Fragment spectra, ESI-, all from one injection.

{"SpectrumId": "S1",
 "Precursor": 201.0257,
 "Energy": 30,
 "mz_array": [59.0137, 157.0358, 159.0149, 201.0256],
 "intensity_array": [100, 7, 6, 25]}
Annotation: Formula candidates: C5H5N4O5- (64% of fragment height). RT = 18.3 min

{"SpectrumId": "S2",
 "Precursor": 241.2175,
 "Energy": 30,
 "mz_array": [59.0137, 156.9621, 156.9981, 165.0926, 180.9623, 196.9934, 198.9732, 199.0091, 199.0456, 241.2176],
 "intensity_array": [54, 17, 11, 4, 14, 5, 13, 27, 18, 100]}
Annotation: Likely formula C15H30O2 ([M-H]-, ion C15H29O2-). The spectrum may be mixed. RT = 18.3 min

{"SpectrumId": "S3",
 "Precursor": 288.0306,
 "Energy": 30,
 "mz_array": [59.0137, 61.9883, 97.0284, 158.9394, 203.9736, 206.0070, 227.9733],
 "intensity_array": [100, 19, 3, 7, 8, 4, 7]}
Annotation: Fragments with one fitting formula: 59.0137 C2H3O2-. Formula candidates: C7H15NO7PS- (79% of fragment height). The spectrum may be mixed. RT = 18.3 min

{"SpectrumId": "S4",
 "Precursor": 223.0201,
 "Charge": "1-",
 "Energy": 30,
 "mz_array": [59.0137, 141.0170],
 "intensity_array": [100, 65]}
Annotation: Reads as salt cluster ion (C6H9O6Na2-). RT = 18.3 min

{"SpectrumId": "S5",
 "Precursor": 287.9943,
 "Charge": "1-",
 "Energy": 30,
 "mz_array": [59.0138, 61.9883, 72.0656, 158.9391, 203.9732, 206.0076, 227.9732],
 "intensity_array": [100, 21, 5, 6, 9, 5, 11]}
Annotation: Losses from the precursor: C2H4O2 to 227.9732. Fragments with one fitting formula: 59.0138 C2H3O2-. Formula candidates: C6H11NO8PS- (80% of fragment height). RT = 18.3 min

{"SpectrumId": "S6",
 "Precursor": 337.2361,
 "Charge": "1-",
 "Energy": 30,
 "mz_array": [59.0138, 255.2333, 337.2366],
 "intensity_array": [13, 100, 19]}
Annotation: Best ion formula, uncertain: C18H34NaO4-. Another ion of the same compound would help confirm this. RT = 18.3 min

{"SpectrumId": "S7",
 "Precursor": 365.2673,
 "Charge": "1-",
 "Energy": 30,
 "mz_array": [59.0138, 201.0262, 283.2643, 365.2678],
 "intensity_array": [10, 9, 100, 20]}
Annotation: Fragments with one fitting formula: 59.0138 C2H3O2-. Formula candidates: C20H36F3O2- (80% of fragment height). RT = 18.3 min

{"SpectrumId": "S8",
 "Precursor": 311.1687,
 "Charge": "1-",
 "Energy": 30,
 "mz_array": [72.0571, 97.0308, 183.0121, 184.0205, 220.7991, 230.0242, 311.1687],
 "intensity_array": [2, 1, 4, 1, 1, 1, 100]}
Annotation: Tentatively 4-undecan-3-ylbenzenesulfonic acid, CCCCCCCCC(CC)c1ccc(S(=O)(=O)O)cc1 or a related isomer (C17H28O3S, [M-H]-). Class: Benzene and substituted derivatives. RT = 18.4 min.
Ranked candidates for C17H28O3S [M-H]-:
- 4-undecan-3-ylbenzenesulfonic acid, CCCCCCCCC(CC)c1ccc(S(=O)(=O)O)cc1, p=6%
- 4-undecan-2-ylbenzenesulfonic acid, CCCCCCCCCC(C)c1ccc(S(=O)(=O)O)cc1, p=6%
- C11-LAS, CCCCCCC(CCCC)c1ccc(S(=O)(=O)O)cc1, p=3%
- not listed, p=85%

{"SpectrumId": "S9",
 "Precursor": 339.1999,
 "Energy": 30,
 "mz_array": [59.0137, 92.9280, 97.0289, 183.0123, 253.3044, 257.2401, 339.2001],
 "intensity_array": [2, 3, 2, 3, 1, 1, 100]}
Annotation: Best ion formula, uncertain: C19H31O3S-. RT = 18.4 min.
Ranked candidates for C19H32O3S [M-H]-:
- 4-tridecylbenzenesulfonic acid, CCCCCCCCCCCCCc1ccc(S(=O)(=O)O)cc1, p=7%
- 4-tridecan-3-ylbenzenesulfonic acid, CCCCCCCCCCC(CC)c1ccc(S(=O)(=O)O)cc1, p=5%
- not listed, p=88%

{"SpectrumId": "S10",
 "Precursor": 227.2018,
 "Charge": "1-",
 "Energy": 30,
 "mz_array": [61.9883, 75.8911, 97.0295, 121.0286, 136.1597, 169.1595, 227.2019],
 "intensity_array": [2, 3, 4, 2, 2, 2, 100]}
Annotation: Best ion formula, uncertain: C14H27O2-. RT = 18.4 min

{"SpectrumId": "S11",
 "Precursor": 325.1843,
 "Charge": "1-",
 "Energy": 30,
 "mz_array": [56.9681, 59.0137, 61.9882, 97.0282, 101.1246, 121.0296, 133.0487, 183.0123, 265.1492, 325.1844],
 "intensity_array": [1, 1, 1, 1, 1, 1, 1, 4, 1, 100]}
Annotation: Ion formula C18H29O3S-; adduct and structure open. Class: Benzene and substituted derivatives. This scan alone may not settle the call. RT = 18.4 min

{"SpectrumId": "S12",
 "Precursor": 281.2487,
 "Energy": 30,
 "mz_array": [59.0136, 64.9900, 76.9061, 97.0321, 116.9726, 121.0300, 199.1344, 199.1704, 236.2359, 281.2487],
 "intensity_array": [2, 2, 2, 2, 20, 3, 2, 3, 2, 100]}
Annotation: Best ion formula, uncertain: C18H33O2-. RT = 18.4 min

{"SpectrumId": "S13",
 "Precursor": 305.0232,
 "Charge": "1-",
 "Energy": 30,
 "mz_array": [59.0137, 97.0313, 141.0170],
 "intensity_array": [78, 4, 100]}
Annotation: Reads as salt cluster ion (C8H12O8Na3-). RT = 18.4 min

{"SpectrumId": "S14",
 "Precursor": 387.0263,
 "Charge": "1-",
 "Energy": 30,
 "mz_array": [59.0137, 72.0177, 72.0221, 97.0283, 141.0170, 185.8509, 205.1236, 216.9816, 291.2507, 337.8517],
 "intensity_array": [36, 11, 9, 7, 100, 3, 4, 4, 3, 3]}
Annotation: Reads as salt cluster ion (C10H15O10Na4-). RT = 18.4 min

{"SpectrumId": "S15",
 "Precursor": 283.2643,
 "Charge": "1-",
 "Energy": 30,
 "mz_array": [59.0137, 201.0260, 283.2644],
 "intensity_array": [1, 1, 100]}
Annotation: Ion formula C18H35O2-; adduct and structure open. RT = 18.5 min

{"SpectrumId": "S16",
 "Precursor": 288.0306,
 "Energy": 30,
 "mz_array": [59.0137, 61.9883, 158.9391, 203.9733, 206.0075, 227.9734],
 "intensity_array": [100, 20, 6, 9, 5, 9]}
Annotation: Fragments with one fitting formula: 59.0137 C2H3O2-. Formula candidates: C7H15NO7PS- (80% of fragment height). The spectrum may be mixed. RT = 18.5 min

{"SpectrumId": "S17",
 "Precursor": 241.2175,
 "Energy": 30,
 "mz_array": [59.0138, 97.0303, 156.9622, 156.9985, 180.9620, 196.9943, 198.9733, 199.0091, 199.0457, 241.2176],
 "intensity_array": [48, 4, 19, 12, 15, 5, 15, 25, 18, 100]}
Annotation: Likely formula C15H30O2 ([M-H]-, ion C15H29O2-). The spectrum may be mixed. RT = 18.5 min

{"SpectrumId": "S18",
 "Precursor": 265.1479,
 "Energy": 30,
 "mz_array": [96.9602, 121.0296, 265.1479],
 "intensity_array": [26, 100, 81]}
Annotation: Ion formula C12H25O4S-; adduct and structure open. The spectrum may be mixed. RT = 18.5 min

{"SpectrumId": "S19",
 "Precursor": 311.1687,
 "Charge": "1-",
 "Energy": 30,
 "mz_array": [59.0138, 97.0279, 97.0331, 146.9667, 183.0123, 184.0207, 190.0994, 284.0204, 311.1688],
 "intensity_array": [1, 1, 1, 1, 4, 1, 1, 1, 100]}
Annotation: Tentatively 4-undecan-3-ylbenzenesulfonic acid, CCCCCCCCC(CC)c1ccc(S(=O)(=O)O)cc1 or a related isomer (C17H28O3S, [M-H]-). Class: Benzene and substituted derivatives. RT = 18.5 min.
Ranked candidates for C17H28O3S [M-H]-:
- 4-undecan-3-ylbenzenesulfonic acid, CCCCCCCCC(CC)c1ccc(S(=O)(=O)O)cc1, p=6%
- 4-undecan-2-ylbenzenesulfonic acid, CCCCCCCCCC(C)c1ccc(S(=O)(=O)O)cc1, p=6%
- C11-LAS, CCCCCCC(CCCC)c1ccc(S(=O)(=O)O)cc1, p=3%
- not listed, p=85%

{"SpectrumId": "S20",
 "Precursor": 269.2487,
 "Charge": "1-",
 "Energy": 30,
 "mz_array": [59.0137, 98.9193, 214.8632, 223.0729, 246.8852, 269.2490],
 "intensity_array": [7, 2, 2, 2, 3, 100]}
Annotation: Best ion formula, uncertain: C17H33O2-. RT = 18.5 min

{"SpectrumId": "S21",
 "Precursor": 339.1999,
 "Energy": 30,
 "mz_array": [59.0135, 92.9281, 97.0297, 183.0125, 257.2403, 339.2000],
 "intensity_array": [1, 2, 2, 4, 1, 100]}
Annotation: Best ion formula, uncertain: C19H31O3S-. RT = 18.6 min.
Ranked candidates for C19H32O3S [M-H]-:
- 4-tridecylbenzenesulfonic acid, CCCCCCCCCCCCCc1ccc(S(=O)(=O)O)cc1, p=7%
- 4-tridecan-3-ylbenzenesulfonic acid, CCCCCCCCCCC(CC)c1ccc(S(=O)(=O)O)cc1, p=5%
- not listed, p=88%

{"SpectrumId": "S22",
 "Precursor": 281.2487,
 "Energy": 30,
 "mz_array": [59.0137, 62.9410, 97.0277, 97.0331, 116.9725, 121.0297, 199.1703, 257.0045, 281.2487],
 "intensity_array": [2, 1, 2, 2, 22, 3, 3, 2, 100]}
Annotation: Best ion formula, uncertain: C18H33O2-. RT = 18.6 min

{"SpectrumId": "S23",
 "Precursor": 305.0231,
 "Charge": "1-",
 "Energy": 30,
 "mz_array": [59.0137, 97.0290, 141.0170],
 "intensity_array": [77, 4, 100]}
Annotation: Reads as salt cluster ion (C8H12O8Na3-). RT = 18.6 min

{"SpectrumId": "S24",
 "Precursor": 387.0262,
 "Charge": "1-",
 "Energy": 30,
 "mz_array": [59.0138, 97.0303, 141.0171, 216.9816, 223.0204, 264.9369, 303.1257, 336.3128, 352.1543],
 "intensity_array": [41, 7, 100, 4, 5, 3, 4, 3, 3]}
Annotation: Reads as salt cluster ion (C10H15O10Na4-). RT = 18.6 min

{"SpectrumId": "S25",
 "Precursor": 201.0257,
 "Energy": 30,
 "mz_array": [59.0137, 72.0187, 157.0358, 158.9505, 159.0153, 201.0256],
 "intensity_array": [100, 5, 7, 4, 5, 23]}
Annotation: Formula candidates: C5H5N4O5- (64% of fragment height). RT = 18.6 min

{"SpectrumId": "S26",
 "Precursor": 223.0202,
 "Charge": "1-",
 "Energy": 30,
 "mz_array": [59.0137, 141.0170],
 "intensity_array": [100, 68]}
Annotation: Reads as salt cluster ion (C6H9O6Na2-). RT = 18.7 min

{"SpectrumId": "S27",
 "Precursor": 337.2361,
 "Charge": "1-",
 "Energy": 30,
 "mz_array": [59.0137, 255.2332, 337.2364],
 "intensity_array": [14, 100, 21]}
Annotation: Best ion formula, uncertain: C18H34NaO4-. Another ion of the same compound would help confirm this. RT = 18.7 min

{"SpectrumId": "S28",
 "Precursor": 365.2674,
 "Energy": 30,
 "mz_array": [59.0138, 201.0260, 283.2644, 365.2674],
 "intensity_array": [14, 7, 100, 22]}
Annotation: Fragments with one fitting formula: 59.0138 C2H3O2-. RT = 18.7 min

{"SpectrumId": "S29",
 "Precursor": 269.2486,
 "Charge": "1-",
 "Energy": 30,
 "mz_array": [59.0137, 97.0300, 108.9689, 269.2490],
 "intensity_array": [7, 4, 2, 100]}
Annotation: Best ion formula, uncertain: C17H33O2-. RT = 18.7 min.
Ranked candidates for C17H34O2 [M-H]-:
- Pentadecyl acetate, CCCCCCCCCCCCCCCOC(C)=O, p=8%
- pentadecan-7-yl acetate, CCCCCCCCC(CCCCCC)OC(C)=O, p=4%
- not listed, p=88%

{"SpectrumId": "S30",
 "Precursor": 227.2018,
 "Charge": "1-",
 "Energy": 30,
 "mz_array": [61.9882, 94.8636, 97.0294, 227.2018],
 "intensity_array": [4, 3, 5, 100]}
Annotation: Best ion formula, uncertain: C14H27O2-. RT = 18.8 min

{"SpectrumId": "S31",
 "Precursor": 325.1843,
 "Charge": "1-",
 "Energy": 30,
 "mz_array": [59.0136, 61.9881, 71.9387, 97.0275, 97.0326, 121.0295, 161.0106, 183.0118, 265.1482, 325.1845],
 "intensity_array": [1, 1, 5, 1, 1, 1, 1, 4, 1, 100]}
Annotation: Ion formula C18H29O3S-; adduct and structure open. RT = 18.8 min

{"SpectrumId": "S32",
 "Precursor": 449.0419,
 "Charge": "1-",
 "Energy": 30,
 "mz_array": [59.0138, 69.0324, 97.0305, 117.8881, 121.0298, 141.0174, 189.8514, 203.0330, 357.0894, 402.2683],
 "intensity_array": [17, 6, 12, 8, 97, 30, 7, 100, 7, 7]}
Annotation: Fragments with one fitting formula: 97.0305 C5H5O2-, 59.0138 C2H3O2-. RT = 18.8 min

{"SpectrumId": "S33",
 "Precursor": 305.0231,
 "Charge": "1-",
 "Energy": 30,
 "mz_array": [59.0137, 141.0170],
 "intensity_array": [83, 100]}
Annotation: Reads as salt cluster ion (C8H12O8Na3-). RT = 18.8 min

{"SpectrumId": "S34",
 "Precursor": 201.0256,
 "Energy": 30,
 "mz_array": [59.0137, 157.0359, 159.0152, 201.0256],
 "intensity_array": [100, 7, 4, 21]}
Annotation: Formula candidates: C5H5N4O5- (59% of fragment height). RT = 18.8 min

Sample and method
Organism or sample type: Mus musculus
MS platform: Thermo Q Exactive Plus Orbitrap
Preparation in this study: Cell pellets extracted with methyl-tert-butyl ether in HCl/methanol with SPLASH lipid standards; organic phase dried. Reversed-phase C18 LC (Vanquish Horizon), Q Exactive Plus, positive and negative modes, ddMS2.
Strain: N2A Piezo1 knockout cell line
Time: 48 hours after transfection
Method: negative ionization, reversed phase lipidomics
Material: Neuro2A cells
This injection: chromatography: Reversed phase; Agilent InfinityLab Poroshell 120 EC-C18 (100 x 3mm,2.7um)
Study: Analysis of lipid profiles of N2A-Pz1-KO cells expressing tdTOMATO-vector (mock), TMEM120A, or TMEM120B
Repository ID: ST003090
